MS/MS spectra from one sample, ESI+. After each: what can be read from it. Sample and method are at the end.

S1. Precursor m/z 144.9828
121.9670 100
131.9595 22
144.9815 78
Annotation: Best ion formula, uncertain: C5H2N2NaS+. This scan alone may not settle the call. Much of the strong signal is not assigned to this ion. Elutes at 652 s.

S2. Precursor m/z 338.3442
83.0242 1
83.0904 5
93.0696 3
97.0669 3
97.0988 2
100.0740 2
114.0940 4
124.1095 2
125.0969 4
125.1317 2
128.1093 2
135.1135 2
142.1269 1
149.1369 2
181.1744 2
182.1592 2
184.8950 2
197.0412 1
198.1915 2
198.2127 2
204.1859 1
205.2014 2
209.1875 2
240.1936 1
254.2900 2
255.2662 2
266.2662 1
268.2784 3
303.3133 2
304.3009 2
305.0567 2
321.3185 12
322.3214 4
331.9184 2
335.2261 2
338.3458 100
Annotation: Mass differences fit NH3 to 321.3185. Elutes at 683 s.

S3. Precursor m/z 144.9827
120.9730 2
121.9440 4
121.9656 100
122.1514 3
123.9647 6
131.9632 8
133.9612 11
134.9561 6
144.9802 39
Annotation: Likely inorganic or metal-containing ion. (p = 0.80). Elutes at 708 s.

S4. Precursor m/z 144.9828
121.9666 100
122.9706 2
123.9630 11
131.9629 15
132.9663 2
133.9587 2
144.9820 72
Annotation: Likely inorganic or metal-containing ion. This scan alone may not settle the call. (p = 0.69). Elutes at 732 s.

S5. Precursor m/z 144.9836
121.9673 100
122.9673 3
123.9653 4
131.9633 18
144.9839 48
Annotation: Likely inorganic or metal-containing ion. (p = 0.80). Elutes at 773 s.

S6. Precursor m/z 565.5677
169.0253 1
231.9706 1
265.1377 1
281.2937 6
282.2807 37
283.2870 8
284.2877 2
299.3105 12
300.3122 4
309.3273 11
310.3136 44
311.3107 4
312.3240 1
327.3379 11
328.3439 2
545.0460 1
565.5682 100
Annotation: The ion is C36H73N2O2+. Elutes at 788 s.

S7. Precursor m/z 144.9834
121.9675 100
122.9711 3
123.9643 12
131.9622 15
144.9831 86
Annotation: Likely inorganic or metal-containing ion. (p = 0.80). Elutes at 794 s.

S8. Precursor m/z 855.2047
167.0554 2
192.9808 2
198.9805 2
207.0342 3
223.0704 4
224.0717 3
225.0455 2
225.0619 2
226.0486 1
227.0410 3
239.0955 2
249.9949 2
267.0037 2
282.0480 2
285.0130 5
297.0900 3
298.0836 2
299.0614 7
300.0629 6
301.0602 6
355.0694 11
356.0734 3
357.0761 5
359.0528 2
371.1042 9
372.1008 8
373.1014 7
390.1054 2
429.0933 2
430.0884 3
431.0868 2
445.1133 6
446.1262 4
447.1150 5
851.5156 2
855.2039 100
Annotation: Best ion formula, uncertain: C42H40NaO18+. This scan alone may not settle the call. (p = 0.72). Elutes at 803 s.
Peak assignments: 855.2039 C42H40NaO18+ (precursor); 299.0614 C9H15O11+; 227.0410 C6H11O9+; 223.0704 C13H12NaO2+; 192.9808 CH5O11+; 167.0554 C5H11O6+

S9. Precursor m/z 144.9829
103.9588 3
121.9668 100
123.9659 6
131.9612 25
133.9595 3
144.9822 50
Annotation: Likely inorganic or metal-containing ion. (p = 0.80). Elutes at 824 s.

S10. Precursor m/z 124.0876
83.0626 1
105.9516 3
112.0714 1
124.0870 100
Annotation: Best ion formula, uncertain: C6H10N3+. This scan alone may not settle the call. Elutes at 847 s.

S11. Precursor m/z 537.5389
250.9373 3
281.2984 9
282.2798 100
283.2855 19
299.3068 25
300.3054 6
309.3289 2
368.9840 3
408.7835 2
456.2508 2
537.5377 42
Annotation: [M+H]+ of C34H68N2O2; a weak lead is N-[2-(hexadecanoylamino)ethyl]hexadecanamide, CCCCCCCCCCCCCCCC(=O)NCCNC(=O)CCCCCCCCCCCCCCC or something close to it. Likely class: Fatty Acyls. This scan alone may not settle the call. (p = 0.59). Elutes at 854 s.
Structure candidates for C34H68N2O2 [M+H]+, most likely first: 0.59 N-[2-(hexadecanoylamino)ethyl]hexadecanamide, CCCCCCCCCCCCCCCC(=O)NCCNC(=O)CCCCCCCCCCCCCCC; 0.41 other
Peak assignments: 537.5377 C34H69N2O2+ (precursor); 299.3068 C18H39N2O+; 282.2798 C18H36NO+

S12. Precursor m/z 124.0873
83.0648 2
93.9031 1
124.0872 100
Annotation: Best ion formula, uncertain: C6H10N3+. Possibly formed in the source. Elutes at 872 s.

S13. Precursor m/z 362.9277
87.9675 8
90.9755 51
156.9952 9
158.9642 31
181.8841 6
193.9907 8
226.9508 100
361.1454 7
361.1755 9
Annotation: Likely inorganic or metal-containing ion. (p = 0.80). Elutes at 874 s.

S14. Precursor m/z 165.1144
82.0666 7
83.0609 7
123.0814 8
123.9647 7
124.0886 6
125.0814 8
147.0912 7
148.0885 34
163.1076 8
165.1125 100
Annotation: The ion is C8H13N4+. This scan alone may not settle the call. Elutes at 875 s.

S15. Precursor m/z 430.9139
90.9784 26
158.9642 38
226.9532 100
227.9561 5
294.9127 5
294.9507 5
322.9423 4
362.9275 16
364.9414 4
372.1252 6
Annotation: Likely inorganic or metal-containing ion. (p = 0.80). Elutes at 876 s.

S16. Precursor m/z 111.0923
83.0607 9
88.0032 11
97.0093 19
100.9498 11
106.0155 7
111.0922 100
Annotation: Best ion formula, uncertain: C6H11N2+. This scan alone may not settle the call. Elutes at 876 s.

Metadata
Sample origin: Citrus medica
Mass spectrometer: maXis 4G
Extract: ethanol
Strain: Citron
Material: leaf
Study: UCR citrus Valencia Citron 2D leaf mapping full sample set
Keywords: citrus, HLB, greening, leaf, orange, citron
